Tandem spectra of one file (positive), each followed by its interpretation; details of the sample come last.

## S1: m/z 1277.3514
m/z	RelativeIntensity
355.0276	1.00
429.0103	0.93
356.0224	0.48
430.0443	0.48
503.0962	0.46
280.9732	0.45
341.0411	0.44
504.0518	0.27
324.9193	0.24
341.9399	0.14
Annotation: Reads as siloxane background ion. This scan alone may not settle the call. Retention 26.0 min.

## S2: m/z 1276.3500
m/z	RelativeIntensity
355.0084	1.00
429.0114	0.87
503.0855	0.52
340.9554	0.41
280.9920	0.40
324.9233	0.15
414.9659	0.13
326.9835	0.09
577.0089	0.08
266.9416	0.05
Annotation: Reads as siloxane background ion. This scan alone may not settle the call. Retention 26.0 min.

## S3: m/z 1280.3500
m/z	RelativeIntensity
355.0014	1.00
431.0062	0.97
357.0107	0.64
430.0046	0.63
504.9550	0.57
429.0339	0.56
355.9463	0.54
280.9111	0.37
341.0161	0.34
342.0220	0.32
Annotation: Reads as siloxane background ion. This scan alone may not settle the call. Retention 26.0 min.

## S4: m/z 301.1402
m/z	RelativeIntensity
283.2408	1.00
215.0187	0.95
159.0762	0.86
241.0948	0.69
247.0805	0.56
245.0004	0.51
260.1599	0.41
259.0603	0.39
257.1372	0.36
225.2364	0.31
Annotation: Ion formula probably C16H22NaO4+. This scan alone may not settle the call. Retention 26.1 min.

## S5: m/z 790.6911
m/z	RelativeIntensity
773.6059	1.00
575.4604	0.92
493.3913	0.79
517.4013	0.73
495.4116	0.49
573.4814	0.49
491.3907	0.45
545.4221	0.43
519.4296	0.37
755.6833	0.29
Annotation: Ion formula probably C49H92NO6+. Some main peaks are unassigned, so the spectrum may be mixed. Retention 26.1 min.

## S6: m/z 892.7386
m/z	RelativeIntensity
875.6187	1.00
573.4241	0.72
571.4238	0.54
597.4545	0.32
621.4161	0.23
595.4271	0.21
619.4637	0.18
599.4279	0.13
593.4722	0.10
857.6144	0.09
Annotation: Ion formula probably C57H98NO6+. Some main peaks are unassigned, so the spectrum may be mixed. Retention 26.1 min.

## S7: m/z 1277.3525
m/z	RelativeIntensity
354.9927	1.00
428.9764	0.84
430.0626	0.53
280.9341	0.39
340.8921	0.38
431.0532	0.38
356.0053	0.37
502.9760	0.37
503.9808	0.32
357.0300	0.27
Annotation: Reads as siloxane background ion. This scan alone may not settle the call. Retention 26.2 min.

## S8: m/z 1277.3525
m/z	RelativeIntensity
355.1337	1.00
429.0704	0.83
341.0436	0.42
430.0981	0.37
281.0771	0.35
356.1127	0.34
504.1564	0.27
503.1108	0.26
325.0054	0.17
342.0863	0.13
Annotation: Reads as siloxane background ion. This scan alone may not settle the call. Retention 26.2 min.

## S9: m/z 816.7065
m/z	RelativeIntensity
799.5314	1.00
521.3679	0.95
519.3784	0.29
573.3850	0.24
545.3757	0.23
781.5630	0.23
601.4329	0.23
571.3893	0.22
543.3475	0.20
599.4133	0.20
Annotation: Ion formula probably C51H94NO6+. Some main peaks are unassigned, so the spectrum may be mixed. Retention 26.3 min.

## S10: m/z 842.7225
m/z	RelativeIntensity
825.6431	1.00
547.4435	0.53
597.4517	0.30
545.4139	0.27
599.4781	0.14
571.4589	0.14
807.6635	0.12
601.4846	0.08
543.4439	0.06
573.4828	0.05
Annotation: Composition C53H96NO6+; not identified further. This scan alone may not settle the call. Some main peaks are unassigned, so the spectrum may be mixed. Retention 26.3 min.

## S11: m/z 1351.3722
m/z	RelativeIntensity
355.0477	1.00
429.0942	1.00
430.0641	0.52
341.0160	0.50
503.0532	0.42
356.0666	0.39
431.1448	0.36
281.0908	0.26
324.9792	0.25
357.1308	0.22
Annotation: Reads as siloxane background ion. This scan alone may not settle the call. Retention 26.3 min.

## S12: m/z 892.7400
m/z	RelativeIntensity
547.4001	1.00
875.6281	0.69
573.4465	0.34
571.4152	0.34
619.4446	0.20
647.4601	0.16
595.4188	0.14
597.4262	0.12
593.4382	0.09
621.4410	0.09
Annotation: Composition C57H98NO6+; not identified further. This scan alone may not settle the call. Retention 26.3 min.

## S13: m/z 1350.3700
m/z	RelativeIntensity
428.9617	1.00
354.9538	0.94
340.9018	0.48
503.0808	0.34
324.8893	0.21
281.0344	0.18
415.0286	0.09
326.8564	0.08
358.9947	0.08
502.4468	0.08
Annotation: Reads as siloxane background ion. This scan alone may not settle the call. Retention 26.3 min.

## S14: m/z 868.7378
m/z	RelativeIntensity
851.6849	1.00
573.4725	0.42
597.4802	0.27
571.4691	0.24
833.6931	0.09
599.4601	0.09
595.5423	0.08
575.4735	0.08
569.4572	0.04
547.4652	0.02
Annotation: Composition C55H98NO6+; not identified further. This scan alone may not settle the call. Some main peaks are unassigned, so the spectrum may be mixed. Retention 26.4 min.

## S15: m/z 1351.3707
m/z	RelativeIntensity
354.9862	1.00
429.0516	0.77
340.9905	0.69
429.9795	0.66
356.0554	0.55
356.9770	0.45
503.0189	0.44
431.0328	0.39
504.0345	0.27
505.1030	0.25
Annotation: Reads as siloxane background ion. This scan alone may not settle the call. Retention 26.4 min.

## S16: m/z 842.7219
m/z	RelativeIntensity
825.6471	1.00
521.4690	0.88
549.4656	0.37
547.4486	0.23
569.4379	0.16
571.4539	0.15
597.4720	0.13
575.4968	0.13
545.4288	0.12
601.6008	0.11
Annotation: Ion formula probably C53H96NO6+. Some main peaks are unassigned, so the spectrum may be mixed. Retention 26.4 min.

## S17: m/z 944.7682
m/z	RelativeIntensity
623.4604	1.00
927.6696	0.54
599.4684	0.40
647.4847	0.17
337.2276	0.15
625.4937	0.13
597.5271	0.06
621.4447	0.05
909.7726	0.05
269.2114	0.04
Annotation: Composition C61H102NO6+; not identified further. This scan alone may not settle the call. Retention 26.4 min.

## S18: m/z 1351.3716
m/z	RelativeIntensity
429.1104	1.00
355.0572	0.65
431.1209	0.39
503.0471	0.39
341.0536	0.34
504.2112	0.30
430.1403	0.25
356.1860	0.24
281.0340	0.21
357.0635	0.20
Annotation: Reads as siloxane background ion. This scan alone may not settle the call. Retention 26.5 min.

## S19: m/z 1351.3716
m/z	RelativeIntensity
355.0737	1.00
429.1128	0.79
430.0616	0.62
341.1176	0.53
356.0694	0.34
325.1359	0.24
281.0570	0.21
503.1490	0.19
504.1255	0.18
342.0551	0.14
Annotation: Reads as siloxane background ion. This scan alone may not settle the call. Retention 26.5 min.

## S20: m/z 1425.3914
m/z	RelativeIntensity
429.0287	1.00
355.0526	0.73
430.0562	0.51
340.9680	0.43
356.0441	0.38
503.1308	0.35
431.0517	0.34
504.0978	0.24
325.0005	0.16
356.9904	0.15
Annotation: Reads as siloxane background ion. This scan alone may not settle the call. Retention 26.6 min.

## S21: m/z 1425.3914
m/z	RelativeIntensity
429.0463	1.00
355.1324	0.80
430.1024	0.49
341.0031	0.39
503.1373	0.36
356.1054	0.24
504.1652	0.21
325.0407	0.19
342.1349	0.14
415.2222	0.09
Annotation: Reads as siloxane background ion. This scan alone may not settle the call. Retention 26.6 min.

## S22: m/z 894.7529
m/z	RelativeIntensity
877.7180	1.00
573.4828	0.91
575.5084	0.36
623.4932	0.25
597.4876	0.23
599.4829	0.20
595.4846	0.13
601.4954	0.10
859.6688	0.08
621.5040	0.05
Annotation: Composition C57H100NO6+; not identified further. Retention 26.6 min.

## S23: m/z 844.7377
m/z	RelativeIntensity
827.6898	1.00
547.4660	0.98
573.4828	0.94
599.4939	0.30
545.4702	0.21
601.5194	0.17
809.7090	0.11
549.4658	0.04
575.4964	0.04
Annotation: Composition C53H98NO6+; not identified further. Some main peaks are unassigned, so the spectrum may be mixed. Retention 26.6 min.

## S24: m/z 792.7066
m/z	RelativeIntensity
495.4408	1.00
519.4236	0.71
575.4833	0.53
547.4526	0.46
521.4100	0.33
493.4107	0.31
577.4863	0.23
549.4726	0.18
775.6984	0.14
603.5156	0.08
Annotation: Composition C49H94NO6+; not identified further. Retention 26.6 min.

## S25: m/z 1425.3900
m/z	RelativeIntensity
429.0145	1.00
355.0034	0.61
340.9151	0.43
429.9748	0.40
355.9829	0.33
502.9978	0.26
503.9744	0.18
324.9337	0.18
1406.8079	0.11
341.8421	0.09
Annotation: Reads as siloxane background ion. This scan alone may not settle the call. Retention 26.7 min.

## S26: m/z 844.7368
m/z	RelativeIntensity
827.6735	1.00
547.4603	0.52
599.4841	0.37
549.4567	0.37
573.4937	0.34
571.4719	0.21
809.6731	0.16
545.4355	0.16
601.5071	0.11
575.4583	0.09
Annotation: Ion formula probably C53H98NO6+. Some main peaks are unassigned, so the spectrum may be mixed. Retention 26.8 min.

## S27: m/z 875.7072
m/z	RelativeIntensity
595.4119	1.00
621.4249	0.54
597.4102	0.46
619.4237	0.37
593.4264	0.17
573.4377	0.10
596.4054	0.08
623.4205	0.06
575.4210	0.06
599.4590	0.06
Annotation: Composition C55H96NaO6+; not identified further. This scan alone may not settle the call. Some main peaks are unassigned, so the spectrum may be mixed. Retention 26.8 min.

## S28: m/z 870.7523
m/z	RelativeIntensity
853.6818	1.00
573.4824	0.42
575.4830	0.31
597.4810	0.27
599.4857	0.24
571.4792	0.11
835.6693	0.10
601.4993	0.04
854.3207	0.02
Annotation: Ion formula probably C55H100NO6+. Some main peaks are unassigned, so the spectrum may be mixed. Retention 26.8 min.

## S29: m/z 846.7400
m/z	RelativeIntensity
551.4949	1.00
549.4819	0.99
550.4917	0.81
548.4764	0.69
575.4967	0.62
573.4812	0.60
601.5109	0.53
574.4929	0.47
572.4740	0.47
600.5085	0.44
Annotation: Ion formula probably C53H98NO6+. The selected precursor is its M+2 isotope peak. Retention 26.8 min.

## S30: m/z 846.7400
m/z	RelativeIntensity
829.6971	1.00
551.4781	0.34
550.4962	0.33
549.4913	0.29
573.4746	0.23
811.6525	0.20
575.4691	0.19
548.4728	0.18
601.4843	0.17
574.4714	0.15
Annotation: Ion formula probably C53H98NO6+. The selected precursor is its M+2 isotope peak. Retention 26.8 min.

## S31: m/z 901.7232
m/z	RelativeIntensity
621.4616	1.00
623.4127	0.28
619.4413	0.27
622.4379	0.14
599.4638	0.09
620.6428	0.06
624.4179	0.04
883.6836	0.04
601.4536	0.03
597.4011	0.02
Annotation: Composition C57H98NaO6+; not identified further. This scan alone may not settle the call. Some main peaks are unassigned, so the spectrum may be mixed. Retention 26.8 min.

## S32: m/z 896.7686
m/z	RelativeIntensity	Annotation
879.7209	1.00
599.5108	0.43
601.5083	0.30	C38H67NO4+•
597.4948	0.28
861.7081	0.08
Annotation: Composition C57H102NO6+; not identified further. Likely class: Glycerolipids. Retention 26.9 min.

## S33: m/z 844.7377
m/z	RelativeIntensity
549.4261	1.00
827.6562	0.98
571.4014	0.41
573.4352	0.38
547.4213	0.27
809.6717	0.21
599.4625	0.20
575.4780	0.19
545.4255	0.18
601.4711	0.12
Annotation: Ion formula probably C53H98NO6+. Some main peaks are unassigned, so the spectrum may be mixed. Retention 26.9 min.

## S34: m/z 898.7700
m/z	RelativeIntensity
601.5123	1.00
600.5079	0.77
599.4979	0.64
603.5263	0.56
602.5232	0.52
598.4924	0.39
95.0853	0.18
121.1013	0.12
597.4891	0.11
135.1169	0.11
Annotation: Low-mass fragments fit 135.1169 C10H15+, 121.1013 C9H13+, 95.0853 C7H11+. Retention 26.9 min.

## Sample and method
Mass spectrometer: LTQ Velos ETD
Preparation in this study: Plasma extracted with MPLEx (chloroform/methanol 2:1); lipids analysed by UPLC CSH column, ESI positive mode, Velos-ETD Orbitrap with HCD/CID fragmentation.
Method: LC-MS/MS lipidomics, positive mode
Run type: pooled QC
Project: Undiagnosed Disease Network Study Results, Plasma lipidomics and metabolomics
